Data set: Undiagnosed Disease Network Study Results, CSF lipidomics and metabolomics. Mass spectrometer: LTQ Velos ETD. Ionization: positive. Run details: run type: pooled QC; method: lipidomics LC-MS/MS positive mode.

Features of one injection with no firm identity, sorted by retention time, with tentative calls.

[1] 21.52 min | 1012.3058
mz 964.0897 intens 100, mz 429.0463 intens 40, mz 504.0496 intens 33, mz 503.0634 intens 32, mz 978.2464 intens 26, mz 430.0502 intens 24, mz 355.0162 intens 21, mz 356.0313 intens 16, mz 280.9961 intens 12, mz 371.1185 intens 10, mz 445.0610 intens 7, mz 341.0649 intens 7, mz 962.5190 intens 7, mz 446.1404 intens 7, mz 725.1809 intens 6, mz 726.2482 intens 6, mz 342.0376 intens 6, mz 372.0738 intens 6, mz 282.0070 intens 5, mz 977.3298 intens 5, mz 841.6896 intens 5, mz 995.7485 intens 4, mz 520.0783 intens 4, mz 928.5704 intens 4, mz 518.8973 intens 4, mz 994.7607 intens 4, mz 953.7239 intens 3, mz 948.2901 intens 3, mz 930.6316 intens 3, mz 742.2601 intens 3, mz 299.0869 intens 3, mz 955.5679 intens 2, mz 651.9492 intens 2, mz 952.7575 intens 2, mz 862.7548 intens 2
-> Reads as siloxane background ion. This scan alone may not settle the call. Confidence 0.93.

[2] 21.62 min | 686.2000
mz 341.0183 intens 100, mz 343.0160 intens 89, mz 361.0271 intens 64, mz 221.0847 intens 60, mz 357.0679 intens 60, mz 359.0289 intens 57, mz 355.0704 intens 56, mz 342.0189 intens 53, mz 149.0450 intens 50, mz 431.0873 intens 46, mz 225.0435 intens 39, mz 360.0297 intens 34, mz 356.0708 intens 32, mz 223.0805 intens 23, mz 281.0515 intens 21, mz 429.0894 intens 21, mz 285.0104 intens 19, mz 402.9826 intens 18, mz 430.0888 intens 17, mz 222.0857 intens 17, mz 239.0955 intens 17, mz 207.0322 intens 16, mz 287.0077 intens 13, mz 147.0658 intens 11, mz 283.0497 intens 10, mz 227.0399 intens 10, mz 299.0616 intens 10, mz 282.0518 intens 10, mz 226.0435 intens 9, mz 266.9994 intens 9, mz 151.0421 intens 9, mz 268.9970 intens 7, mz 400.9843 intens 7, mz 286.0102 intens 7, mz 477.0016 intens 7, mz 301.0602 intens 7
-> Small ions: 149.0450 C5H9O5+, 147.0658 C6H11O4+.

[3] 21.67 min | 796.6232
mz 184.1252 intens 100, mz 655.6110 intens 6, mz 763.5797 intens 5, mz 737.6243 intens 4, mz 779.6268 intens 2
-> Likely the lipid PC 38:2 (C46H88NO8P, [M+H-H2O]+). This scan alone may not settle the call. Confidence 0.75.
Peak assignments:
737.6243 C45H86O5P+ (loss of CHNO2)

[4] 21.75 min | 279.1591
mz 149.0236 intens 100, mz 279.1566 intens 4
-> C16H23O4+; most likely C16H22O4 as [M+H]+. No structure assigned. Class: Benzene and substituted derivatives. Confidence 0.78.
Peak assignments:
149.0236 C8H5O3+
279.1566 C16H23O4+ precursor
Candidates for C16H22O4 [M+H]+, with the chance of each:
Dibutyl phthalate, CCCCOC(=O)c1ccccc1C(=O)OCCCC, p=0.30
Octyl hydrogen phthalate, CCCCCCCCOC(=O)c1ccccc1C(=O)O, p=0.07
Diisobutyl phthalate, CC(C)COC(=O)c1ccccc1C(=O)OCC(C)C, p=0.07
something else, p=0.56

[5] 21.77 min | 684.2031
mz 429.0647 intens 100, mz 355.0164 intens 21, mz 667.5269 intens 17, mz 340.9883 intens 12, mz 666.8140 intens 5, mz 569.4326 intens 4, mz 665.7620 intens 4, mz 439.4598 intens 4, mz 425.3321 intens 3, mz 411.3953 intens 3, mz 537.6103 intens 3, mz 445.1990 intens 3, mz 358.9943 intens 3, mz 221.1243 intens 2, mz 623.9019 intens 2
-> Reads as siloxane background ion. This scan alone may not settle the call. Confidence 0.93.

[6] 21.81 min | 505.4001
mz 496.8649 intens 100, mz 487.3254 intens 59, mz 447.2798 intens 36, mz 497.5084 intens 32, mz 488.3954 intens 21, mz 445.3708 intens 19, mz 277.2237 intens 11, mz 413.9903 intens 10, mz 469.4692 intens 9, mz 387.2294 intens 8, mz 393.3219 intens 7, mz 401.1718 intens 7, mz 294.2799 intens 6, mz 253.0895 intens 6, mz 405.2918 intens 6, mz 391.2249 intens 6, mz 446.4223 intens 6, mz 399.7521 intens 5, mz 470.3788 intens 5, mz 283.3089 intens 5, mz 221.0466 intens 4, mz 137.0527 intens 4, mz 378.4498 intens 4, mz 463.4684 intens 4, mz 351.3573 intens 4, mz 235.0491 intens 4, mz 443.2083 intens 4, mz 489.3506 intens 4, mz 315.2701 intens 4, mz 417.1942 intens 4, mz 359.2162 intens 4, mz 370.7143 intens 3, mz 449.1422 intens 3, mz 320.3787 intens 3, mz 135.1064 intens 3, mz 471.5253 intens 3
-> Best ion formula, uncertain: C30H53N2O4+. This scan alone may not settle the call.

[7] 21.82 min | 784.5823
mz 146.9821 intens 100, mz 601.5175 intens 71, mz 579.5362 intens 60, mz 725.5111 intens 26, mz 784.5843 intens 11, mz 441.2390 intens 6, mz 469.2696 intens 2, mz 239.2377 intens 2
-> Best ion formula, uncertain: C42H84NNaO8P+. Class: Glycerophospholipids. Confidence 0.63.
Peak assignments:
146.9821 C2H5NaO4P+
441.2390 C21H39NaO6P+
579.5362 C37H71O4+
601.5175 C37H70NaO4+
725.5111 C39H75NaO8P+ (loss of C3H9N)
784.5843 C42H84NNaO8P+ precursor

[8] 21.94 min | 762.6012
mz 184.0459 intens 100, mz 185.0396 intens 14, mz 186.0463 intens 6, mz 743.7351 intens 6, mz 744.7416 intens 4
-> Best ion formula, uncertain: C42H85NO8P+. This scan alone may not settle the call.

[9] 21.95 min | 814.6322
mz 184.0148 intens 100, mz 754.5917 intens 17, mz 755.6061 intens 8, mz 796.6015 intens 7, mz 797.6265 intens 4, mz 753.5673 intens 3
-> Best ion formula, uncertain: C46H89NO8P+.

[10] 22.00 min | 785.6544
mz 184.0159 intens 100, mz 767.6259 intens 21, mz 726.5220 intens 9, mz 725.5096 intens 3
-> Likely the lipid SM 40:2;O2 (C45H89N2O6P, [M+H]+). Confidence 0.79.
Peak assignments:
184.0159 C7H7NO3P+

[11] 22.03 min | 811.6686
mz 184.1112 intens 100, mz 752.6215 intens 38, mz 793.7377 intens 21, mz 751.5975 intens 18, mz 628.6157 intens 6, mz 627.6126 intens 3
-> Best ion formula, uncertain: C47H92N2O6P+. This scan alone may not settle the call.

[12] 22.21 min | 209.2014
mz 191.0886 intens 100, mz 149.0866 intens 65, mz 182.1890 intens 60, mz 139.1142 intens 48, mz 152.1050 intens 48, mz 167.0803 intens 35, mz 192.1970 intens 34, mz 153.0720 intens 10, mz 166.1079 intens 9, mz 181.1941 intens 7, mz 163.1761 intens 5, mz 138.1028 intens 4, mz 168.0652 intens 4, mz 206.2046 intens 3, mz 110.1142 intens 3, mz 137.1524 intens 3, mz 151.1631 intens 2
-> Ion formula C13H25N2+; adduct and structure open. This scan alone may not settle the call. Some main peaks are unassigned, so the spectrum may be mixed.

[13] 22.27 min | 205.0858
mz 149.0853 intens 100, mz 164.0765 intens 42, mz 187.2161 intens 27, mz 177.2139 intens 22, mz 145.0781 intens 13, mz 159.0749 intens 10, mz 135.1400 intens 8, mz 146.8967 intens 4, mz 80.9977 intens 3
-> Best ion formula, uncertain: C12H13O3+. This scan alone may not settle the call. Some main peaks are unassigned, so the spectrum may be mixed.

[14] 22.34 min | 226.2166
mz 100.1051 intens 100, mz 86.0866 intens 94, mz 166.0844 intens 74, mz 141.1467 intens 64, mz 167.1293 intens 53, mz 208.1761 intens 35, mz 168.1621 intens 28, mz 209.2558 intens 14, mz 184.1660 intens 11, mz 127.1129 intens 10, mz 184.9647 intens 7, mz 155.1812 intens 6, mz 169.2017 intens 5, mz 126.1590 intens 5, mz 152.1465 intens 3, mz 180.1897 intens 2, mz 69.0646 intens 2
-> Best ion formula, uncertain: C14H28NO+. This scan alone may not settle the call. Some main peaks are unassigned, so the spectrum may be mixed.

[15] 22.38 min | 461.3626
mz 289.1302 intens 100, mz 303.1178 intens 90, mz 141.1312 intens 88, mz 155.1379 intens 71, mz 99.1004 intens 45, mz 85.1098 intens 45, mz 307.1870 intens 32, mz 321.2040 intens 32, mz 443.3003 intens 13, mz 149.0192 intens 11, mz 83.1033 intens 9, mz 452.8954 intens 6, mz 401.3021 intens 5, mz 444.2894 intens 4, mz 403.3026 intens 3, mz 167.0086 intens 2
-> Best ion formula, uncertain: C29H49O4+. This scan alone may not settle the call. Some main peaks are unassigned, so the spectrum may be mixed.

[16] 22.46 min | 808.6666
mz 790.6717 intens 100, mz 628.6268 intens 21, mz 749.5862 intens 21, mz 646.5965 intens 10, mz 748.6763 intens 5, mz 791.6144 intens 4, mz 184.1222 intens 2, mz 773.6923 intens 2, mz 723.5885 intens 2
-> Best ion formula, uncertain: C48H90NO8+. This scan alone may not settle the call.
